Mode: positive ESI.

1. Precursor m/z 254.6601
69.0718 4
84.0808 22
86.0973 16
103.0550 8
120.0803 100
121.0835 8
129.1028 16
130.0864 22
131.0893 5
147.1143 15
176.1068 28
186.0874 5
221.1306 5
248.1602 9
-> Not annotated. It comes off at 1.1 min.

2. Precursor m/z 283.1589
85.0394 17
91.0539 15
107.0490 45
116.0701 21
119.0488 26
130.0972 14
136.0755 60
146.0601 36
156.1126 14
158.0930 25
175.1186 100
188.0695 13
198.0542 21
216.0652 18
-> By mass alone: 116.0701 C5H10NO2+, 85.0394 C3H5N2O+. It comes off at 1.1 min.

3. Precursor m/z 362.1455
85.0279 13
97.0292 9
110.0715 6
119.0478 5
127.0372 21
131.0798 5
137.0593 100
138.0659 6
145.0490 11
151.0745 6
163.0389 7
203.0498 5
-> Ion C15H24NO9+, likely [M+NH4]+ of C15H20O9; structure open. It comes off at 1.1 min.
Peaks:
- 163.0389: C9H7O3+
- 151.0745: C9H11O2+
- 145.0490: C6H9O4+
- 137.0593: C8H9O2+
- 127.0372: C6H7O3+
- 119.0478: C8H7O+
- 97.0292: C5H5O2+
- 85.0279: C4H5O2+

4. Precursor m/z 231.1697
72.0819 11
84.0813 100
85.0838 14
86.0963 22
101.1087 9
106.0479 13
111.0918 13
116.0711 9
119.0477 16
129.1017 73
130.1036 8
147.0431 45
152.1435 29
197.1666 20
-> Ion C11H23N2O3+, likely [M+H]+ of C11H22N2O3; structure open. This scan alone may not settle the call. It comes off at 1.2 min.
Chance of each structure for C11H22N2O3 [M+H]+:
- Valylleucine, CC(C)CC(NC(=O)C(N)C(C)C)C(=O)O: 0.10
- ValylIsoleucine, CCC(C)C(NC(=O)C(N)C(C)C)C(=O)O: 0.09
- none of these: 0.81
Peaks:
- 152.1435: C10H18N+
- 119.0477: C8H7O+
- 116.0711: C5H10NO2+
- 111.0918: C6H11N2+
- 101.1087: C5H13N2+
- 86.0963: C5H12N+
- 84.0813: C5H10N+
- 72.0819: C4H10N+

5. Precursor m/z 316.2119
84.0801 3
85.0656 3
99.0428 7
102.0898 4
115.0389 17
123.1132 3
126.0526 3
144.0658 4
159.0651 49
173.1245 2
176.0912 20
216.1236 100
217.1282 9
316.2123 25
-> Tentatively COC(=O)CCC(=O)OCCN1C(C)(C)CC(O)CC1(C)C (C16H29NO5, [M+H]+). It comes off at 1.5 min.
Chance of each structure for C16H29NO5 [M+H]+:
- COC(=O)CCC(=O)OCCN1C(C)(C)CC(O)CC1(C)C: 0.65
- C=C(CC(=O)OC)OOCCN1C(C)(C)CC(O)CC1(C)C: 0.06
- COC(=O)CCC(=O)OCCN1C(C)(C)CCC(O)C1(C)C: 0.03
- none of these: 0.26
Peaks:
- 316.2123: C16H30NO5+ (precursor)
- 216.1236: C10H18NO4+
- 176.0912: C7H14NO4+
- 159.0651: C7H11O4+
- 115.0389: C5H7O3+
- 102.0898: C5H12NO+
- 99.0428: C5H7O2+

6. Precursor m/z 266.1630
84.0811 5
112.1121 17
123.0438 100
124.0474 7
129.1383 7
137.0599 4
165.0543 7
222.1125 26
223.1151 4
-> By mass alone: 129.1383 C7H17N2+, 112.1121 C7H14N+. It comes off at 1.6 min.

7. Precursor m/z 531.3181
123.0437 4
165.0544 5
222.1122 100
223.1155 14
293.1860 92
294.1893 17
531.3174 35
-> [M+H]+ of C28H42N4O6, probably Kukoamine A, O=C(CCc1ccc(O)c(O)c1)NCCCNCCCCNCCCNC(=O)CCc1ccc(O)c(O)c1. It comes off at 1.7 min.
Chance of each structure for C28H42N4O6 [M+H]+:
- Kukoamine A, O=C(CCc1ccc(O)c(O)c1)NCCCNCCCCNCCCNC(=O)CCc1ccc(O)c(O)c1: 0.80
- Kukoamine B, NCCCN(CCCCNCCCNC(=O)CCc1ccc(O)c(O)c1)C(=O)CCc1ccc(O)c(O)c1: 0.14
- none of these: 0.06
Peaks:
- 531.3174: C28H43N4O6+ (precursor)
- 293.1860: C16H25N2O3+ (*CCCCNCCCNC(=O)CCc1ccc(O)c(O)c1)
- 222.1122: C12H16NO3+ (*CCCNC(=O)CCc1ccc(O)c(O)c1)
- 165.0544: C9H9O3+ (*C(=O)CCc1ccc(O)c(O)c1)
- 123.0437: C7H7O2+ (*Cc1ccc(O)c(O)c1)

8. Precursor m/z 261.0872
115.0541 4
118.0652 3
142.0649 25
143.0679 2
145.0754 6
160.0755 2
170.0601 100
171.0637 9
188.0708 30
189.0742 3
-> Tentatively O=C(O)C1Cc2c([nH]c3ccccc23)C(C(=O)O)N1 (C13H12N2O4, [M+H]+). It comes off at 1.8 min.
Chance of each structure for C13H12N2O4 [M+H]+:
- O=C(O)C1Cc2c([nH]c3ccccc23)C(C(=O)O)N1: 0.59
- none of these: 0.41
Peaks:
- 188.0708: C11H10NO2+
- 170.0601: C11H8NO+
- 145.0754: C9H9N2+
- 142.0649: C10H8N+
- 115.0541: C9H7+

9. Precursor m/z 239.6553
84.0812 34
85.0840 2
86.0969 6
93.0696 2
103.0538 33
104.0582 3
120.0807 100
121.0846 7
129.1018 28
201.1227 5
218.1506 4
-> Unassigned. It comes off at 1.9 min.

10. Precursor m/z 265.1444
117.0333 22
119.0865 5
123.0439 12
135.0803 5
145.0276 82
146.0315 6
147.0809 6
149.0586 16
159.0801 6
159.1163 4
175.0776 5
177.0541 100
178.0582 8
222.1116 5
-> Best ion formula, uncertain: C15H21O4+. This scan alone may not settle the call. It comes off at 1.9 min.
Peaks:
- 177.0541: C10H9O3+
- 159.1163: C12H15+
- 159.0801: C11H11O+
- 149.0586: C9H9O2+
- 147.0809: C10H11O+
- 145.0276: C9H5O2+
- 135.0803: C9H11O+
- 123.0439: C7H7O2+
- 119.0865: C9H11+
- 117.0333: C8H5O+

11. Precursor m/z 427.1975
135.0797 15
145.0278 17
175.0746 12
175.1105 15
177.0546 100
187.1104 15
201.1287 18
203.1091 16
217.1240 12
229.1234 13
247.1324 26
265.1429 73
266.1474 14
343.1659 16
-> Ion C21H31O9+, likely [M+H]+ of C21H30O9; structure open. This scan alone may not settle the call. It comes off at 1.9 min.
Peaks:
- 265.1429: C15H21O4+
- 247.1324: C15H19O3+
- 229.1234: C15H17O2+
- 217.1240: C14H17O2+
- 201.1287: C14H17O+
- 187.1104: C13H15O+
- 177.0546: C10H9O3+
- 175.1105: C12H15O+
- 175.0746: C11H11O2+
- 145.0278: C9H5O2+
- 135.0797: C9H11O+

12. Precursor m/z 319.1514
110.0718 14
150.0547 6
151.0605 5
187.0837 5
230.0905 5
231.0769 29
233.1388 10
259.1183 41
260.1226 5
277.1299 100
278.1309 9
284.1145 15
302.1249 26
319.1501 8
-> Best ion formula, uncertain: C14H19N6O3+. This scan alone may not settle the call. It comes off at 2.0 min.
Peaks:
- 319.1501: C14H19N6O3+ (precursor)
- 302.1249: C14H16N5O3+
- 284.1145: C14H14N5O2+
- 277.1299: C13H17N4O3+
- 259.1183: C13H15N4O2+
- 233.1388: C12H17N4O+
- 231.0769: C12H11N2O3+
- 187.0837: C6H11N4O3+
- 151.0605: C6H7N4O+
- 150.0547: C8H8NO2+
- 110.0718: C5H8N3+

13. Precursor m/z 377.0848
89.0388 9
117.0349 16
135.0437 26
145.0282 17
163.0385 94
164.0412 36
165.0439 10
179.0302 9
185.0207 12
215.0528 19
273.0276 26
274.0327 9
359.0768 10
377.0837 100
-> Tentatively Chlorogenic Acid, O=C(C=Cc1ccc(O)c(O)c1)OC1CC(O)(C(=O)O)CC(O)C1O (C16H18O9, [M+Na]+). It comes off at 2.1 min.
Chance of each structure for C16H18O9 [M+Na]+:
- Chlorogenic Acid, O=C(C=Cc1ccc(O)c(O)c1)OC1CC(O)(C(=O)O)CC(O)C1O: 0.55
- Cryptochlorogenic acid, O=C(C=Cc1ccc(O)c(O)c1)OC1C(O)CC(O)(C(=O)O)CC1O: 0.13
- 1-Caffeoylquinic acid, O=C(C=Cc1ccc(O)c(O)c1)OC1(C(=O)O)CC(O)C(O)C(O)C1: 0.05
- none of these: 0.27
Peaks:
- 377.0837: C16H18NaO9+ (precursor)
- 359.0768: C16H16NaO8+
- 185.0207: C9H6NaO3+
- 179.0302: C7H8NaO4+
- 163.0385: C9H7O3+
- 145.0282: C9H5O2+
- 135.0437: C8H7O2+
- 117.0349: C8H5O+
- 89.0388: C7H5+

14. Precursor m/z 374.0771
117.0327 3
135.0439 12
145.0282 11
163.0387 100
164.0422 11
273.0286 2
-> Tentative formulas, best first: C20H12N3O5+, score 0.13. It comes off at 2.1 min.

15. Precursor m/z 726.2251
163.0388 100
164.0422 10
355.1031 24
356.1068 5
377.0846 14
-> [2M+NH4]+ of C16H18O9; a weak lead is Chlorogenic Acid, O=C(C=Cc1ccc(O)c(O)c1)OC1CC(O)(C(=O)O)CC(O)C1O or something close to it. Another ion of the same compound would help confirm this. It comes off at 2.1 min.
Peaks:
- 377.0846: C18H17O9+
- 355.1031: C16H19O9+
- 163.0388: C9H7O3+

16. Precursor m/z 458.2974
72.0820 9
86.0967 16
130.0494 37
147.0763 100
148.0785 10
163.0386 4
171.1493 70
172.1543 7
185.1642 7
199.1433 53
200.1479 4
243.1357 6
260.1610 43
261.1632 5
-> [M+H]+ of C21H39N5O6; a weak lead is CCC(C)C(NC(=O)C(NC(=O)C(N)C(C)C)C(C)C)C(=O)NC(CCC(N)=O)C(=O)O or something close to it. It comes off at 2.2 min.
Chance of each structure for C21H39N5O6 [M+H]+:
- CCC(C)C(NC(=O)C(NC(=O)C(N)C(C)C)C(C)C)C(=O)NC(CCC(N)=O)C(=O)O: 0.30
- CC(C)CC(NC(=O)C(NC(=O)C(N)C(C)C)C(C)C)C(=O)NC(CCC(N)=O)C(=O)O (in silico): 0.11
- none of these: 0.59
Peaks:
- 260.1610: C11H22N3O4+
- 199.1433: C10H19N2O2+
- 185.1642: C10H21N2O+
- 171.1493: C9H19N2O+
- 147.0763: C5H11N2O3+
- 130.0494: C5H8NO3+
- 86.0967: C5H12N+
- 72.0820: C4H10N+

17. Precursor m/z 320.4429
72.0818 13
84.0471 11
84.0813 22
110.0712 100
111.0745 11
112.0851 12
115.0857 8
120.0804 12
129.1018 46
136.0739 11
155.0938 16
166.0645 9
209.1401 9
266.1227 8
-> By mass alone: 115.0857 C5H11N2O+, 84.0813 C5H10N+, 72.0818 C4H10N+. It comes off at 2.3 min.

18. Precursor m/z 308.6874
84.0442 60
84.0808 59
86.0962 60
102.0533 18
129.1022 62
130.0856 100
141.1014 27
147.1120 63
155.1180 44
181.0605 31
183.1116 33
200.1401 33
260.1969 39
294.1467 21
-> By mass alone: 102.0533 C4H8NO2+, 86.0962 C5H12N+, 84.0808 C5H10N+. It comes off at 2.3 min.

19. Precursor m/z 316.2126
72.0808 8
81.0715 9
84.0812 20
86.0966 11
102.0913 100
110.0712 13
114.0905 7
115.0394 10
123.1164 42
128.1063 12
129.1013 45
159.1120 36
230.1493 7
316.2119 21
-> Ion C16H30NO5+, likely [M+H]+ of C16H29NO5; structure open. This scan alone may not settle the call. It comes off at 2.3 min.
Chance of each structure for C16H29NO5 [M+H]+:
- COC(=O)CCC(=O)OCCN1C(C)(C)CC(O)CC1(C)C: 0.09
- CC1(C)CC(OC(=O)CCCC(=O)O)CC(C)(C)N1CCO (in silico): 0.03
- none of these: 0.88
Peaks:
- 316.2119: C16H30NO5+ (precursor)
- 128.1063: C7H14NO+
- 123.1164: C9H15+
- 115.0394: C5H7O3+
- 114.0905: C6H12NO+
- 102.0913: C5H12NO+
- 86.0966: C5H12N+
- 84.0812: C5H10N+
- 72.0808: C4H10N+

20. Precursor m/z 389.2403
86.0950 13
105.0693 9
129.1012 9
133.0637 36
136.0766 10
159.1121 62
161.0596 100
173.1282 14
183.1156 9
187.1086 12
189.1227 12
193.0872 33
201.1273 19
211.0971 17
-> Ion C17H33N4O6+, likely [M+H]+ of C17H32N4O6; structure open. This scan alone may not settle the call. It comes off at 2.4 min.
Chance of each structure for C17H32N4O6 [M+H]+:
- CCC(C)C(NC(=O)C(N)CO)C(=O)NC(C(=O)NC(C)C(=O)O)C(C)C: 0.08
- CC(C)CC(N)C(=O)NC(CO)C(=O)NC(C(=O)NC(C)C(=O)O)C(C)C (in silico): 0.04
- none of these: 0.88
Peaks:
- 201.1273: C14H17O+
- 193.0872: C11H13O3+
- 189.1227: C8H17N2O3+
- 187.1086: C8H15N2O3+
- 183.1156: C14H15+
- 173.1282: C8H17N2O2+
- 161.0596: C10H9O2+
- 159.1121: C7H15N2O2+
- 136.0766: C8H10NO+
- 133.0637: C9H9O+
- 105.0693: C8H9+
- 86.0950: C5H12N+

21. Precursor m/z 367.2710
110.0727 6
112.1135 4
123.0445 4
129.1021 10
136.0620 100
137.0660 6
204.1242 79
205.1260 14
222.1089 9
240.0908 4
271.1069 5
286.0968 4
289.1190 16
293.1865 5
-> Tentatively NCCCNCCCCNCCCNC(=O)CCc1ccc(O)c(O)c1 (C19H34N4O3, [M+H]+). This scan alone may not settle the call. It comes off at 2.4 min.
Chance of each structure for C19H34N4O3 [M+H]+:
- NCCCNCCCCNCCCNC(=O)CCc1ccc(O)c(O)c1: 0.64
- none of these: 0.36
Peaks:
- 293.1865: C16H25N2O3+
- 123.0445: C7H7O2+

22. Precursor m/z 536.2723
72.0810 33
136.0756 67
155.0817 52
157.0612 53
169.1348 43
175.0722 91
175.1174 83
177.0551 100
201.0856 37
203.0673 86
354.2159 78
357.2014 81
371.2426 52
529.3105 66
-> By mass alone: 169.1348 C9H17N2O+, 72.0810 C4H10N+. It comes off at 2.4 min.

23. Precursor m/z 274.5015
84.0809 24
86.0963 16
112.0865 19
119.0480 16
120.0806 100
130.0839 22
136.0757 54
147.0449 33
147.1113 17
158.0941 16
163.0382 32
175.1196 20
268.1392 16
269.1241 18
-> Not annotated. It comes off at 2.5 min.

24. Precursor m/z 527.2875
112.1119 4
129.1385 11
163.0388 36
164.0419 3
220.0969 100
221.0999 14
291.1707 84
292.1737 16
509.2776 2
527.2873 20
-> Tentatively O=C(C=Cc1ccc(O)c(O)c1)NCCCNCCCCNCCCNC(=O)C=Cc1ccc(O)c(O)c1 (C28H38N4O6, [M+H]+). It comes off at 2.5 min.
Chance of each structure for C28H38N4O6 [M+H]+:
- O=C(C=Cc1ccc(O)c(O)c1)NCCCNCCCCNCCCNC(=O)C=Cc1ccc(O)c(O)c1: 0.64
- NCCCNCCCCN(CCCNC(=O)C=Cc1ccc(O)c(O)c1)C(=O)C=Cc1ccc(O)c(O)c1: 0.04
- NCCCN(CCCCN(CCCN)C(=O)C=Cc1ccc(O)c(O)c1)C(=O)C=Cc1ccc(O)c(O)c1: 0.04
- none of these: 0.28
Peaks:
- 527.2873: C28H39N4O6+ (precursor)
- 291.1707: C16H23N2O3+
- 220.0969: C12H14NO3+
- 163.0388: C9H7O3+
- 129.1385: C7H17N2+
- 112.1119: C7H14N+

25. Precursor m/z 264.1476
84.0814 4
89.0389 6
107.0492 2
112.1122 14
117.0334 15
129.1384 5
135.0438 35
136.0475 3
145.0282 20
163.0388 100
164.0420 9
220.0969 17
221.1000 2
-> By mass alone: 112.1122 C7H14N+, 89.0389 C7H5+. It comes off at 2.5 min.

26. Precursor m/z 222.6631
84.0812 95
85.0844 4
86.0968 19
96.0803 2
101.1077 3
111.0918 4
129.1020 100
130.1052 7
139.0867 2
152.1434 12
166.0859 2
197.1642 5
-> Unassigned. It comes off at 2.5 min.

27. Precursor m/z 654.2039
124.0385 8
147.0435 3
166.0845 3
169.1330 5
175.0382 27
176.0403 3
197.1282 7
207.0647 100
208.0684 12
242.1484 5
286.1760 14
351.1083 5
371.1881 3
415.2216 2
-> Best ion formula, uncertain: C29H36NO16+. It comes off at 2.6 min.
Peaks:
- 351.1083: C17H19O8+
- 207.0647: C11H11O4+
- 175.0382: C10H7O3+
- 124.0385: C6H6NO2+

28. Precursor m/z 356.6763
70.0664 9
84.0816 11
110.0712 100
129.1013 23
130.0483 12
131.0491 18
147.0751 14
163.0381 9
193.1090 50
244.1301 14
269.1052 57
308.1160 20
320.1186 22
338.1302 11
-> By mass alone: 147.0751 C5H11N2O3+, 84.0816 C5H10N+, 70.0664 C4H8N+. It comes off at 2.6 min.

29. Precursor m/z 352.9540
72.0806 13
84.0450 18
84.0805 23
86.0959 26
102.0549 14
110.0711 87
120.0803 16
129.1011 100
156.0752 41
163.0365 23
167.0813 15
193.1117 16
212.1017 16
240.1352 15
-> By mass alone: 102.0549 C4H8NO2+, 86.0959 C5H12N+, 84.0805 C5H10N+, 84.0450 C4H6NO+, 72.0806 C4H10N+. It comes off at 2.6 min.

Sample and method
Source: Solanum tuberosum
Instrument: maXis
Preparation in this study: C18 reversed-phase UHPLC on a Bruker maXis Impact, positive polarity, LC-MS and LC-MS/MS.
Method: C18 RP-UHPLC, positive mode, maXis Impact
Study: Food potato 2018
